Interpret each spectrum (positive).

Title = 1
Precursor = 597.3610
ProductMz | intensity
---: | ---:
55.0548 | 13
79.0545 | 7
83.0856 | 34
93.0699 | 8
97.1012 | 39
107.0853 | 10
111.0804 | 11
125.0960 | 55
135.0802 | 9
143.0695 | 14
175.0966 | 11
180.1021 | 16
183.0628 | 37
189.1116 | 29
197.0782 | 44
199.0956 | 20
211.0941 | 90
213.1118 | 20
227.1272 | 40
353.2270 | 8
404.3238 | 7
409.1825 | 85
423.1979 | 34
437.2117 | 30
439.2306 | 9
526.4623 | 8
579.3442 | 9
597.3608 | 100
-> C30H54NaO10+; most likely C30H54O10 as [M+Na]+. No structure assigned. This scan alone may not settle the call. Observed at 314 s.
Peak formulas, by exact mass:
  597.3608 C30H54NaO10+ (precursor)
  439.2306 C21H36NaO8+
  423.1979 C20H32NaO8+
  409.1825 C19H30NaO8+
  227.1272 C12H19O4+
  213.1118 C11H17O4+
  211.0941 C9H16NaO4+
  199.0956 C10H15O4+
  197.0782 C8H14NaO4+
  189.1116 C9H17O4+
  183.0628 C7H12NaO4+
  175.0966 C8H15O4+
  143.0695 C7H11O3+
  135.0802 C9H11O+
  125.0960 C8H13O+
  111.0804 C7H11O+
  107.0853 C8H11+
  97.1012 C7H13+
  93.0699 C7H9+
  83.0856 C6H11+
  79.0545 C6H7+
  55.0548 C4H7+

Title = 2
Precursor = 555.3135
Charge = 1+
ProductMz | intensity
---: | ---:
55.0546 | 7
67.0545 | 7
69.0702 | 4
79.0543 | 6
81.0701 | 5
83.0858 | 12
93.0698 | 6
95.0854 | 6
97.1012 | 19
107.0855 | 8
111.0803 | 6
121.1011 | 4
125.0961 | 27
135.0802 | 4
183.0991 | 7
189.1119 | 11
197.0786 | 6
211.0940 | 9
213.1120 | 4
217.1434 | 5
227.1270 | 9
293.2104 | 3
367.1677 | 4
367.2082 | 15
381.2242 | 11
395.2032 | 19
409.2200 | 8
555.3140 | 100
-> Tentative composition C27H48NaO10+. Observed at 311 s.
Peak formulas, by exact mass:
  555.3140 C27H48NaO10+ (precursor)
  409.2200 C20H34NaO7+
  395.2032 C19H32NaO7+
  381.2242 C19H34NaO6+
  367.2082 C18H32NaO6+
  293.2104 C18H29O3+
  227.1270 C12H19O4+
  217.1434 C11H21O4+
  213.1120 C11H17O4+
  211.0940 C9H16NaO4+
  197.0786 C8H14NaO4+
  189.1119 C9H17O4+
  183.0991 C8H16NaO3+
  135.0802 C9H11O+
  125.0961 C8H13O+
  121.1011 C9H13+
  111.0803 C7H11O+
  107.0855 C8H11+
  97.1012 C7H13+
  95.0854 C7H11+
  93.0698 C7H9+
  83.0858 C6H11+
  81.0701 C6H9+
  79.0543 C6H7+
  69.0702 C5H9+
  67.0545 C5H7+
  55.0546 C4H7+

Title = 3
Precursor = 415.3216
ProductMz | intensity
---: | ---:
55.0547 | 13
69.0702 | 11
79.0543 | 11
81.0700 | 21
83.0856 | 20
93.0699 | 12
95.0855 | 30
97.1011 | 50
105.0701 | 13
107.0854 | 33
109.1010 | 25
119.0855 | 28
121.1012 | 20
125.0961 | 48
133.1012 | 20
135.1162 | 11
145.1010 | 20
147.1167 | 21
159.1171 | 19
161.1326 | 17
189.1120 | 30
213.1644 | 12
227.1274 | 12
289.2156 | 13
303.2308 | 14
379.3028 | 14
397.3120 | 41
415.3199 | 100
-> Tentative composition C27H43O3+. This scan alone may not settle the call. Observed at 317 s.
Peak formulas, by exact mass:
  415.3199 C27H43O3+ (precursor)
  303.2308 C20H31O2+
  289.2156 C19H29O2+
  213.1644 C16H21+
  161.1326 C12H17+
  159.1171 C12H15+
  147.1167 C11H15+
  145.1010 C11H13+
  135.1162 C10H15+
  133.1012 C10H13+
  125.0961 C8H13O+
  121.1012 C9H13+
  119.0855 C9H11+
  109.1010 C8H13+
  107.0854 C8H11+
  105.0701 C8H9+
  97.1011 C7H13+
  95.0855 C7H11+
  93.0699 C7H9+
  83.0856 C6H11+
  81.0700 C6H9+
  79.0543 C6H7+
  69.0702 C5H9+
  55.0547 C4H7+
Structure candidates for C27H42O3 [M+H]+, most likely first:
  0.22 Smilagenone, CC1CCC2(OC1)OC1CC3C4CCC5CC(=O)CCC5(C)C4CCC3(C)C1C2C
  0.05 CC1CCC2(OC1)OC1C(=O)C3C4CCC5CCCCC5(C)C4CCC3(C)C1C2C
  0.03 CC1CCC2(OC1)OC1CC3C4CC(O)C5CC=CCC5(C)C4CCC3(C)C1C2C
  0.03 CC1CCC2(OC1)OC1CC3C4CCC5CCCCC5(C)C4C(=O)CC3(C)C1C2C
  0.67 something else

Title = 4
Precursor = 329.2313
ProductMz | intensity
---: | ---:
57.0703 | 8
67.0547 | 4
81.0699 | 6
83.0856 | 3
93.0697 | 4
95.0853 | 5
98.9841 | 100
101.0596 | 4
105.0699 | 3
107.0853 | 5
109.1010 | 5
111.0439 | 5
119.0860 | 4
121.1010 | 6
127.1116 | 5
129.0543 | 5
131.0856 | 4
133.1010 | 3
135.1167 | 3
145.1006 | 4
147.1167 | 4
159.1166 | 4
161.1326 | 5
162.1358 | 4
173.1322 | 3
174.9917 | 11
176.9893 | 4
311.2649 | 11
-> Tentative composition C18H33O5+. Observed at 315 s.

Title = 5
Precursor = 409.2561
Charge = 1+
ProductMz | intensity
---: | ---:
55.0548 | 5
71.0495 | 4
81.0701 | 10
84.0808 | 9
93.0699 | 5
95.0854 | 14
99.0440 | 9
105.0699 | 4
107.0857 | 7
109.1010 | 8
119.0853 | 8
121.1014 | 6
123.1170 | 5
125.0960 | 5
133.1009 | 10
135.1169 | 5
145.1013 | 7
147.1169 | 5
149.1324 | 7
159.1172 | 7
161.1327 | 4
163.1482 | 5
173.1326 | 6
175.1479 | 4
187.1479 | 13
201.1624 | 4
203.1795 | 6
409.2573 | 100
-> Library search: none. No confident formula. Small ions: 173.1326 C13H17+, 163.1482 C12H19+, 161.1327 C12H17+, 159.1172 C12H15+, 149.1324 C11H17+, 147.1169 C11H15+, 145.1013 C11H13+, 135.1169 C10H15+, 133.1009 C10H13+, 125.0960 C8H13O+, 123.1170 C9H15+, 121.1014 C9H13+, 119.0853 C9H11+, 109.1010 C8H13+, 107.0857 C8H11+, 105.0699 C8H9+, 99.0440 C5H7O2+, 95.0854 C7H11+, 93.0699 C7H9+, 84.0808 C5H10N+, 81.0701 C6H9+, 71.0495 C4H7O+, 55.0548 C4H7+. Possible markers: 84.0808 (lysine or pipecolate immonium). Observed at 313 s.

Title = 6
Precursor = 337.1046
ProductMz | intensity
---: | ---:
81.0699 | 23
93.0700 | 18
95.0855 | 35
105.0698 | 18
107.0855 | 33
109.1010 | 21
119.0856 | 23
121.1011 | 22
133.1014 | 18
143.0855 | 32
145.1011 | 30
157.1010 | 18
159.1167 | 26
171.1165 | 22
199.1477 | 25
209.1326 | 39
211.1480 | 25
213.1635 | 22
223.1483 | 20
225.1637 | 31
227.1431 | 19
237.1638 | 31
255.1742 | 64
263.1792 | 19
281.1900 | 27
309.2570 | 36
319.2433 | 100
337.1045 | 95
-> C18H18NaO5+; most likely C18H18O5 as [M+Na]+. No structure assigned. This scan alone may not settle the call. Observed at 313 s.
Peak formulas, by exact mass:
  337.1045 C18H18NaO5+ (precursor)
  209.1326 C16H17+
  171.1165 C13H15+
  159.1167 C12H15+
  157.1010 C12H13+
  145.1011 C11H13+
  143.0855 C11H11+
  133.1014 C10H13+
  121.1011 C9H13+
  119.0856 C9H11+
  109.1010 C8H13+
  107.0855 C8H11+
  105.0698 C8H9+
  95.0855 C7H11+
  93.0700 C7H9+
  81.0699 C6H9+

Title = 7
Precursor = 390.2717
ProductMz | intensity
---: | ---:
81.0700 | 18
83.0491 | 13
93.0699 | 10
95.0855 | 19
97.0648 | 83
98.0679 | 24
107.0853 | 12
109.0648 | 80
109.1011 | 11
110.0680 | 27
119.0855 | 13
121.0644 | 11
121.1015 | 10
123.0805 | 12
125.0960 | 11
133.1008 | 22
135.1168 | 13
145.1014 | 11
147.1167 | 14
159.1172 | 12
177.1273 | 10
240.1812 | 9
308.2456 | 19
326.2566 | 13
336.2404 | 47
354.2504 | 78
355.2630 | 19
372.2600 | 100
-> C24H37O4+; most likely C24H36O4 as [M+H]+. No structure assigned. Likely class: Steroids and steroid derivatives. What was isolated is the M+1 isotope of that ion. Observed at 317 s.

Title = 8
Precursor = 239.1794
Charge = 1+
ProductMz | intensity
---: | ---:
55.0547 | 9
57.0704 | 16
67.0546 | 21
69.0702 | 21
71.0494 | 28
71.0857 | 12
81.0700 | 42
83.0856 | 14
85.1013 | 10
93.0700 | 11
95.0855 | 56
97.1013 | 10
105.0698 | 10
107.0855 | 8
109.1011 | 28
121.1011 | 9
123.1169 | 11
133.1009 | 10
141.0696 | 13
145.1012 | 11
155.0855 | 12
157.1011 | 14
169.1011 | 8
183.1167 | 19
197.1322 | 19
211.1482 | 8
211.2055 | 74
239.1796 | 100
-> Tentative composition C18H23+. This scan alone may not settle the call. Observed at 312 s.
Peak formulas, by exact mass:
  239.1796 C18H23+ (precursor)
  211.1482 C16H19+ loss of C2H4
  197.1322 C15H17+ loss of C3H6
  183.1167 C14H15+ loss of C4H8
  169.1011 C13H13+ loss of C5H10
  157.1011 C12H13+ loss of C6H10
  155.0855 C12H11+ loss of C6H12
  145.1012 C11H13+ loss of C7H10
  141.0696 C11H9+ loss of C7H14
  133.1009 C10H13+
  123.1169 C9H15+
  121.1011 C9H13+
  109.1011 C8H13+
  107.0855 C8H11+
  105.0698 C8H9+
  97.1013 C7H13+
  95.0855 C7H11+
  93.0700 C7H9+
  85.1013 C6H13+
  83.0856 C6H11+
  81.0700 C6H9+
  71.0857 C5H11+
  69.0702 C5H9+
  67.0546 C5H7+
  57.0704 C4H9+
  55.0547 C4H7+

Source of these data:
Source given for the study: environmental samples
Acquired on: Q Exactive
Method: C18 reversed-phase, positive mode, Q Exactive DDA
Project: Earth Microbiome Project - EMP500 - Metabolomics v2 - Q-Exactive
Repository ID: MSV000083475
